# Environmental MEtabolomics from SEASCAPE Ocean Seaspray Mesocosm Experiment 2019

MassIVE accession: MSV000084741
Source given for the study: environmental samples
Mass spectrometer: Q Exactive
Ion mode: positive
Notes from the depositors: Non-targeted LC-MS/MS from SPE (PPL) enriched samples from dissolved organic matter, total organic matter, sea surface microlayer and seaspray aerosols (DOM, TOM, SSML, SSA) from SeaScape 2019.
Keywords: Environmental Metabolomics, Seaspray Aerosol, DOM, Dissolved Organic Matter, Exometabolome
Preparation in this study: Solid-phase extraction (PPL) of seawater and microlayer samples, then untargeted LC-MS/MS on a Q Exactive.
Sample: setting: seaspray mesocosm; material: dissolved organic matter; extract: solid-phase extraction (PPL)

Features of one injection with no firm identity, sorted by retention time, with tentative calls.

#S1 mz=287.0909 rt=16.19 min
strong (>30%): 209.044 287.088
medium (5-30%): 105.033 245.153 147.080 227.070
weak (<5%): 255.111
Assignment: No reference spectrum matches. Ranked ion formulas (unconfirmed): C16H15O5+ 0.87. Top candidate: [M+H]+ of C16H14O5. Assuming C16H15O5+: main product ions: 227.070 C14H11O3+, 209.044 C10H9O5+, 147.080 C10H11O+, 105.033 C7H5O+. Losses from the precursor: C6H6 to 209.044.

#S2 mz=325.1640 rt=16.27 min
strong (>30%): 265.143 [C15H21O4+ loss of C2H4O2] 227.091 [C11H15O5+ loss of C6H10O] 115.075 [C6H11O2+] 293.138 [C16H21O5+ loss of CH4O]
medium (5-30%): 209.080 [C11H13O4+] 205.122 [C13H17O2+] 143.070 [C7H11O3+] 177.091 [C11H13O2+] 149.096 [C10H13O+] 233.116 [C14H17O3+ loss of C3H8O3]
Assignment: Likely formula C17H24O6 ([M+H]+, ion C17H25O6+). Estimated probability 0.88.

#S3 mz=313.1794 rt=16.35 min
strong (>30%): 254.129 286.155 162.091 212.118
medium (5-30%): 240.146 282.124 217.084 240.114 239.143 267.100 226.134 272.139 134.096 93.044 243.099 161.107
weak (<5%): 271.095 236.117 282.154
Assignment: The ion is C20H25O3+. This scan alone may not settle the call.

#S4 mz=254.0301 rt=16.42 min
strong (>30%): 194.009 [C9H8NS2+ loss of C2H4O2] 222.004 [C10H8NOS2+ loss of CH4O]
medium (5-30%): 254.034 167.993 [C7H6NS2+ loss of C4H6O2]
Assignment: [M+H]+ of C11H11NO2S2; best candidate, uncertain: methyl 2-(1,3-benzothiazol-2-ylsulfanyl)propanoate, COC(=O)C(C)Sc1nc2ccccc2s1. Likely class: Benzothiazoles. Estimated probability 0.50.
Structure candidates for C11H11NO2S2 [M+H]+, most likely first: methyl 2-(1,3-benzothiazol-2-ylsulfanyl)propanoate, COC(=O)C(C)Sc1nc2ccccc2s1 (0.50) | none of these (0.50)

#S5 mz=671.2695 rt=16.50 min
strong (>30%): 267.113 [C16H15N2O2+] 254.105 [C15H14N2O2+•]
medium (5-30%): 285.123 [C16H17N2O3+] 284.116 [C16H16N2O3+•] 339.098 212.107 [C14H14NO+] 268.116 241.134 [C15H17N2O+] 353.113 [C19H17N2O5+] 239.118 [C15H15N2O+] 255.112 [C15H15N2O2+]
weak (<5%): 340.105
Assignment: Ion formula probably C36H39N4O9+. Estimated probability 0.58.

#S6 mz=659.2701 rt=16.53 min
strong (>30%): 572.263 [C34H38NO7+ loss of CHN3O2] 599.250 [C33H35N4O7+ loss of C2H4O2] 500.240 485.218 [C28H29N4O4+] 499.234 [C29H31N4O4+] 527.269 537.250 [C32H33N4O4+] 555.260 [C32H35N4O5+]
medium (5-30%): 573.265 404.196 [C24H26N3O3+] 526.214 600.253 541.244 [C31H33N4O5+] 511.227 528.271 [C31H36N4O4+•] 486.223 571.254 [C32H35N4O6+ loss of C3H4O3] 538.253 581.240 556.264 501.245 582.244 [C30H36N3O9+ loss of C5H3N]
Assignment: Likely formula C35H38N4O9 ([M+H]+, ion C35H39N4O9+). Estimated probability 0.76.

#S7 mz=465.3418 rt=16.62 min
strong (>30%): 57.033 [C3H5O+] 115.075 [C6H11O2+] 59.049 [C3H7O+] 157.122 [C9H17O2+] 81.070 [C6H9+] 379.138 99.080 [C6H11O+]
medium (5-30%): 97.064 [C6H9O+] 203.106 [C13H15O2+] 455.996 107.085 [C8H11+] 133.100 [C10H13+] 95.085 [C7H11+] 201.090 229.120 109.100 121.064 [C8H9O+] 267.137 429.280 157.100 [C12H13+] 306.726 253.123
Assignment: Ion formula probably C24H49O8+. Estimated probability 0.60.

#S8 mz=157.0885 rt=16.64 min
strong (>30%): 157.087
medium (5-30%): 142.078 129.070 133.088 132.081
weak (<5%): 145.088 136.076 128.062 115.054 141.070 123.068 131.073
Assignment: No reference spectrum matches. Formula: undetermined. Fragments with one fitting formula: 129.070 C10H9+, 115.054 C9H7+.

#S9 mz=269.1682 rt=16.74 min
strong (>30%): 269.168 [precursor]
medium (5-30%): 221.165 [C13H21N2O+ loss of CH4S]
weak (<5%): 195.138 166.110 193.134 [C11H17N2O+ loss of C3H8S] 193.170 [C12H21N2+ loss of C2H4OS] 194.141 199.126 [C10H19N2S+ loss of C4H6O] 254.146 75.026 [C3H7S+]
Assignment: Ion formula probably C14H25N2OS+. Estimated probability 0.51.

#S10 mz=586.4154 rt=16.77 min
strong (>30%): 145.086 [C7H13O3+] 73.065 [C4H9O+]
medium (5-30%): 87.044 [C4H7O2+] 59.049 [C3H7O+]
Assignment: Likely formula C28H56O11 ([M+NH4]+, ion C28H60NO11+). Estimated probability 0.77.

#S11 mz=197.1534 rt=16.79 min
strong (>30%): 141.091 [C8H13O2+ loss of C4H8] 197.153 [precursor]
medium (5-30%): 57.070 [C4H9+]
weak (<5%): 127.075 [C7H11O2+ loss of C5H10]
Assignment: Likely formula C12H20O2 ([M+H]+, ion C12H21O2+). Estimated probability 0.89.

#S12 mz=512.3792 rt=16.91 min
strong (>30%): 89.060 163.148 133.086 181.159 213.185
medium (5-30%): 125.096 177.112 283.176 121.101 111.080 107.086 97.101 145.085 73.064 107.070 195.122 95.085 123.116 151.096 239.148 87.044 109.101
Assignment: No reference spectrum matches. Ranked ion formulas (unconfirmed): C25H54NO9+ 0.46. Fragments with one fitting formula: 163.148 C12H19+, 145.085 C7H13O3+, 133.086 C6H13O3+, 125.096 C8H13O+, 123.116 C9H15+, 121.101 C9H13+, 111.080 C7H11O+, 109.101 C8H13+, 107.086 C8H11+, 107.070 C4H11O3+, 97.101 C7H13+, 95.085 C7H11+, 89.060 C4H9O2+, 87.044 C4H7O2+, 73.064 C4H9O+.

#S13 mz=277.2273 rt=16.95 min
strong (>30%): 235.180 [C14H23N2O+ loss of C3H6] 193.134 [C11H17N2O+ loss of C6H12]
medium (5-30%): 74.096 [C4H12N+] 277.227 [precursor] 100.075 [C5H10NO+]
Assignment: [M+H]+ of C17H28N2O; best candidate, uncertain: 3-[2,6-di(propan-2-yl)phenyl]-1,1-diethylurea, CCN(CC)C(=O)Nc1c(C(C)C)cccc1C(C)C. Likely class: Benzene and substituted derivatives. Estimated probability 0.66.
Structure candidates for C17H28N2O [M+H]+, most likely first: 3-[2,6-di(propan-2-yl)phenyl]-1,1-diethylurea, CCN(CC)C(=O)Nc1c(C(C)C)cccc1C(C)C (0.66) | none of these (0.34)

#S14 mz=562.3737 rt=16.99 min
strong (>30%): 104.107 [C5H14NO+] 132.102 [C6H14NO2+]
medium (5-30%): 562.371 [precursor] 178.107 [C7H16NO4+]
weak (<5%): 86.096 [C5H12N+]
Assignment: Tentatively LDGCC 22:6, CCC=CCC=CCC=CCC=CCC=CCC=CCCC(=O)OCC(O)COC(OCC[N+](C)(C)C)C(=O)[O-] or a related isomer (C32H51NO7, [M+H]+). Estimated probability 0.66.
Structure candidates for C32H51NO7 [M+H]+, most likely first: LDGCC 22:6, CCC=CCC=CCC=CCC=CCC=CCC=CCCC(=O)OCC(O)COC(OCC[N+](C)(C)C)C(=O)[O-] (0.66) | CCC=CCC=CCC=CCC=CCC=CCC=CCCC(=O)OC(CO)COC(OCC[N+](C)(C)C)C(=O)[O-] (in silico) (0.03) | none of these (0.31)

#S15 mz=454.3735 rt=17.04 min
strong (>30%): 133.086 [C6H13O3+] 89.059 [C4H9O2+] 239.149 [C10H23O6+]
medium (5-30%): 111.117 [C8H15+] 97.101 [C7H13+] 151.096 [C6H15O4+] 195.123 [C8H19O5+] 83.085 [C6H11+] 177.112 [C8H17O4+] 69.070 [C5H9+] 159.101 [C8H15O3+] 73.064 [C4H9O+] 107.070 [C4H11O3+]
weak (<5%): 145.085 [C7H13O3+]
Assignment: Tentatively CCCCCCCCCCCOCCOCCOCCOCCOCCOCCO or a related isomer (C23H48O7, [M+NH4]+). Estimated probability 0.53.

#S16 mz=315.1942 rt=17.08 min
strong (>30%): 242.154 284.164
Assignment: Ion formula probably C20H27O3+. This scan alone may not settle the call. Some main peaks are unassigned, so the spectrum may be mixed.

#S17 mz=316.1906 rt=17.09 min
strong (>30%): 242.154 [C16H20NO+ loss of C3H6O2] 284.164 [C18H22NO2+ loss of CH4O]
medium (5-30%): 316.191 [precursor]
Assignment: Ion formula probably C19H26NO3+. Estimated probability 0.83.

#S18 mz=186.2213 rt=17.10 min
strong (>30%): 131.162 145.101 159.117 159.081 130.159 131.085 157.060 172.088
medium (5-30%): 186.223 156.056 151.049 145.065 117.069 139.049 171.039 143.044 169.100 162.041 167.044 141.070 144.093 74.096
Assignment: The ion is C12H28N+. This scan alone may not settle the call. Some main peaks are unassigned, so the spectrum may be mixed.

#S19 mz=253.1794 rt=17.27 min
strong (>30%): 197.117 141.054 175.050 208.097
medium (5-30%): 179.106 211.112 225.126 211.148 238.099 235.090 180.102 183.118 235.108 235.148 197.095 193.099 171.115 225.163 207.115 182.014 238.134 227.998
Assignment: The ion is C15H25O3+. This scan alone may not settle the call.

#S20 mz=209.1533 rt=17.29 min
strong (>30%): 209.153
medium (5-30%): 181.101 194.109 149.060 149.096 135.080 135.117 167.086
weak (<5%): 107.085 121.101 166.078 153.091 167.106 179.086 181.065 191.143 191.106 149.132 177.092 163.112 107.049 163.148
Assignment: The ion is C13H21O2+.

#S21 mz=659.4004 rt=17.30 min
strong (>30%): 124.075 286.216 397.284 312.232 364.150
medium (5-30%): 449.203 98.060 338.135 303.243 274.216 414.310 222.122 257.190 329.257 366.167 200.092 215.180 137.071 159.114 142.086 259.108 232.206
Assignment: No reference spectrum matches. Formula: undetermined. Fragments with one fitting formula: 142.086 C7H12NO2+, 137.071 C7H9N2O+, 124.075 C7H10NO+, 98.060 C5H8NO+.

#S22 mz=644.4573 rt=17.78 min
strong (>30%): 73.065 [C4H9O+] 145.086 [C7H13O3+]
medium (5-30%): 87.044 [C4H7O2+] 311.138 312.141 59.049 [C3H7O+] 314.157 313.155 285.123
weak (<5%): 286.129
Assignment: Likely formula C31H62O12 ([M+NH4]+, ion C31H66NO12+). Estimated probability 0.73.
